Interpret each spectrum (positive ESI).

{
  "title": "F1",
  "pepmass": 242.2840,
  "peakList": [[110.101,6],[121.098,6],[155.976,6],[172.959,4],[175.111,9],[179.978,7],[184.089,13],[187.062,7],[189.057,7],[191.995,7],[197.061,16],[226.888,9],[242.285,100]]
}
Ion formula probably C16H36N+. Retention time: 12.5 min.

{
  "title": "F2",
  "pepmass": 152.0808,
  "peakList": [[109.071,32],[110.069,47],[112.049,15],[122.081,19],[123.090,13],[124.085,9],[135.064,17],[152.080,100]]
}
Precursor loses CO to 124.085, C2H2O to 110.069. Ion formula probably C7H10N3O+. A better scan would help confirm this. Retention time: 13.4 min.

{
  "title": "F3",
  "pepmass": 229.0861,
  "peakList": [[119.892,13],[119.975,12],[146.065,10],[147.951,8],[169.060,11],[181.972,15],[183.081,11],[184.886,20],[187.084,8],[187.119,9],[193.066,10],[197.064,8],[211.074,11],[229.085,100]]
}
Precursor loses H2O to 211.074, CH2O2 to 183.081. Ion formula probably C14H13O3+. Retention time: 12.8 min.

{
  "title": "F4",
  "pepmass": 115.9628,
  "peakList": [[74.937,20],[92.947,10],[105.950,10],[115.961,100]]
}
Likely inorganic or metal-containing ion. (p = 0.80). Retention time: 12.0 min.

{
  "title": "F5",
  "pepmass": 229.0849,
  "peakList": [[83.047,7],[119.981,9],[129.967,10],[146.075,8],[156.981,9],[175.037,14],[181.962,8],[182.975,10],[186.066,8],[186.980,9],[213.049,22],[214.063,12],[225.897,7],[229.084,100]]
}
Composition C14H13O3+; not identified further. A better scan would help confirm this. Retention time: 12.2 min.

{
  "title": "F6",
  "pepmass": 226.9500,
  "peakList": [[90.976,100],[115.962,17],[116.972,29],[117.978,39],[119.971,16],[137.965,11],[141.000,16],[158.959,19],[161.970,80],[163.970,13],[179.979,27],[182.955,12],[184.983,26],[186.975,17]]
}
Likely inorganic or metal-containing ion. (p = 0.80). Retention time: 13.4 min.

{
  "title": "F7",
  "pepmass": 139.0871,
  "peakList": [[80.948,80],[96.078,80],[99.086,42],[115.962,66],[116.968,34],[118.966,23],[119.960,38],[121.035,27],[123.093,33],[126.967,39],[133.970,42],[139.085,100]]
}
Ion formula probably C7H11N2O+. A better scan would help confirm this. Retention time: 13.4 min.

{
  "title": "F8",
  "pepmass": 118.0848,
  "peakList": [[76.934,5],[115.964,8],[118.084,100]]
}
Likely inorganic or metal-containing ion. A better scan would help confirm this. (p = 0.74). Retention time: 11.0 min.

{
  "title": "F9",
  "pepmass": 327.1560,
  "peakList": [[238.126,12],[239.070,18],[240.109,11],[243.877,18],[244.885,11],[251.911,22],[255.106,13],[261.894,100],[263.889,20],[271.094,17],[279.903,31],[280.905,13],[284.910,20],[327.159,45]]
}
Ion formula probably C20H23O4+. A better scan would help confirm this. Much of the strong signal is not assigned to this ion. Retention time: 12.1 min.

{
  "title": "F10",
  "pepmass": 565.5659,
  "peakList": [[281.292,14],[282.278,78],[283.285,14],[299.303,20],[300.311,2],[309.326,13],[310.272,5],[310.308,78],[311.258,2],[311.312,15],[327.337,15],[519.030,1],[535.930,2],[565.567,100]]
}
[M+H]+ of C36H72N2O2; probably N-[2-(hexadecanoylamino)ethyl]octadecanamide, CCCCCCCCCCCCCCCCCC(=O)NCCNC(=O)CCCCCCCCCCCCCCC or a near isomer. Likely class: Fatty Acyls. (p = 0.73). Retention time: 13.0 min.
Ranked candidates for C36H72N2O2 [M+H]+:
N-[2-(hexadecanoylamino)ethyl]octadecanamide, CCCCCCCCCCCCCCCCCC(=O)NCCNC(=O)CCCCCCCCCCCCCCC (0.73)
something else (0.27)

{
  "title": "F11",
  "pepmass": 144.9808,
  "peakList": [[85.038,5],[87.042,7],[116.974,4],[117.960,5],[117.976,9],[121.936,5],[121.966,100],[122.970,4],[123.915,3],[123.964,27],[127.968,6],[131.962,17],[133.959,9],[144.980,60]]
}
Likely inorganic or metal-containing ion. (p = 0.80). Retention time: 12.9 min.

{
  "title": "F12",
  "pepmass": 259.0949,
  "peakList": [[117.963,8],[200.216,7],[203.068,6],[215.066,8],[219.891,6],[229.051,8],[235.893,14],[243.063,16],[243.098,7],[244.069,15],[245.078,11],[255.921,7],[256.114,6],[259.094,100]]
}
Composition C15H15O4+; not identified further. A better scan would help confirm this. Retention time: 12.1 min.

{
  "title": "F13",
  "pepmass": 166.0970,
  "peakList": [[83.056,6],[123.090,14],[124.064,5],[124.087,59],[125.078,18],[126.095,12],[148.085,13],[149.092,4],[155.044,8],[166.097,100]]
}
Precursor loses H2O to 148.085, HNCO to 123.090. Composition C8H12N3O+; not identified further. A better scan would help confirm this. Retention time: 12.8 min.

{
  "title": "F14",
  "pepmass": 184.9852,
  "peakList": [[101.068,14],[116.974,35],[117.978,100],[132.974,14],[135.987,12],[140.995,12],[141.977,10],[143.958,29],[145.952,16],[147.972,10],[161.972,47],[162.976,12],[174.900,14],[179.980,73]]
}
Likely inorganic or metal-containing ion. (p = 0.80). Retention time: 12.9 min.

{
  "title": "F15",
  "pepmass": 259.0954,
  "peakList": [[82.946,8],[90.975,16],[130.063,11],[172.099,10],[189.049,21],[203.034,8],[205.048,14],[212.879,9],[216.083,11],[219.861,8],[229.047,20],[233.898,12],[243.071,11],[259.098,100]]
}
No confident formula. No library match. Retention time: 12.5 min.

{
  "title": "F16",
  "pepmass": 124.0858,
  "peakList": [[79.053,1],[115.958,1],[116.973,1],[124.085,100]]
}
Composition C6H10N3+; not identified further. A better scan would help confirm this. Retention time: 11.3 min.

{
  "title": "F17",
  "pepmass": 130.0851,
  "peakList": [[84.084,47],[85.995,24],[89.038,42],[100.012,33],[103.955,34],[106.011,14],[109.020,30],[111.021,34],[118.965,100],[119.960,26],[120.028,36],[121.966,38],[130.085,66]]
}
Ion formula probably C6H12NO2+. A better scan would help confirm this. Retention time: 13.1 min.

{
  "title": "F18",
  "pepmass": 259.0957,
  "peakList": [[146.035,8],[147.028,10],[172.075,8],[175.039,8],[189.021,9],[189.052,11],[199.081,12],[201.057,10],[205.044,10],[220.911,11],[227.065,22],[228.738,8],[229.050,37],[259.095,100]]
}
Ion formula probably C15H15O4+. Retention time: 11.4 min.

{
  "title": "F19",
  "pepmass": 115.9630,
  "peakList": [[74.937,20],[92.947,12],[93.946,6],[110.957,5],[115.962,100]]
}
Likely inorganic or metal-containing ion. (p = 0.80). Retention time: 11.5 min.

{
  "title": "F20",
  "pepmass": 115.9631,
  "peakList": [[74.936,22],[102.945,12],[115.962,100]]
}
Likely inorganic or metal-containing ion. A better scan would help confirm this. (p = 0.77). Retention time: 10.9 min.

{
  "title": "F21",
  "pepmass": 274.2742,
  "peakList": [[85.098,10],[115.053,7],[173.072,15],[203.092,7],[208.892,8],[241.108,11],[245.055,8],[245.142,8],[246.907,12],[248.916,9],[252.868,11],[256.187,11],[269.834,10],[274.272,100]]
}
Ion formula probably C16H36NO2+. A better scan would help confirm this. Retention time: 12.9 min.

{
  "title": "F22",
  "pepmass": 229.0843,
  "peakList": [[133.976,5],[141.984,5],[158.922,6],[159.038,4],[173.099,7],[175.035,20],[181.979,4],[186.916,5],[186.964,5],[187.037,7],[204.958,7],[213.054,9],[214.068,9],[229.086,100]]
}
Precursor loses C3H6 to 187.037. Composition C14H13O3+; not identified further. A better scan would help confirm this. Retention time: 10.9 min.

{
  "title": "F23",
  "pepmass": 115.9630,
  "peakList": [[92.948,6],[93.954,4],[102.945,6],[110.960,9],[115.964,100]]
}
Likely inorganic or metal-containing ion. (p = 0.80). Retention time: 12.6 min.

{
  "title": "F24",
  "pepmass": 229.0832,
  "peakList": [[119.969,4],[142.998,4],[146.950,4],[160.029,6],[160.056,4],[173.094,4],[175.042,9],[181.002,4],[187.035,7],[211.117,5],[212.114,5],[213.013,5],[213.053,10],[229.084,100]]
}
Precursor loses C3H6 to 187.035. No confident formula. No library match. Retention time: 11.4 min.

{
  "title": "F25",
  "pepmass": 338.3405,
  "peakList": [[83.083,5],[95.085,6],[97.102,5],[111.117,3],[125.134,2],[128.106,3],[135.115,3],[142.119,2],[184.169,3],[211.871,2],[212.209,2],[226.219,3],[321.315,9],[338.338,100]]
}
C22H44NO+; most likely C22H43NO as [M+H]+. No structure assigned. (p = 0.79). Retention time: 11.4 min.

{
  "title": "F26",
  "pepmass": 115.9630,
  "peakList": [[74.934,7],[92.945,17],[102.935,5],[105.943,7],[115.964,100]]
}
Likely inorganic or metal-containing ion. A better scan would help confirm this. (p = 0.78). Retention time: 13.2 min.

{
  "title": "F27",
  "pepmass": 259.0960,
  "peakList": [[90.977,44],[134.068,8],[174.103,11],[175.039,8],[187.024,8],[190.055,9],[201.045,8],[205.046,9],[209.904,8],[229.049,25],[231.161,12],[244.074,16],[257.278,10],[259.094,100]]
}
Ion formula probably C15H15O4+. Retention time: 13.3 min.

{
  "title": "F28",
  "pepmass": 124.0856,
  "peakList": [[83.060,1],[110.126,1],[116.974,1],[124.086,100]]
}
Composition C6H10N3+; not identified further. A better scan would help confirm this. Retention time: 12.6 min.

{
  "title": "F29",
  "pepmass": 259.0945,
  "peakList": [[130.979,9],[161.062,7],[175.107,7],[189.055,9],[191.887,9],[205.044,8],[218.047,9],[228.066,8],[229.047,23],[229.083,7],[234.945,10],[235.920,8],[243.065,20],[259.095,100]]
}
Precursor loses CH2O to 229.083. Composition C15H15O4+; not identified further. A better scan would help confirm this. Retention time: 11.0 min.

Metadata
Species: Citrus sinensis
MS platform: maXis 4G
Preparation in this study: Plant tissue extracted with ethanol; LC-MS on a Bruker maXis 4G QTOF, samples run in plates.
Run details: genotype: rootstock: Cleopatra Mandarin; strain: Temple; hlb disease rating: 3.5; material: Roots
Data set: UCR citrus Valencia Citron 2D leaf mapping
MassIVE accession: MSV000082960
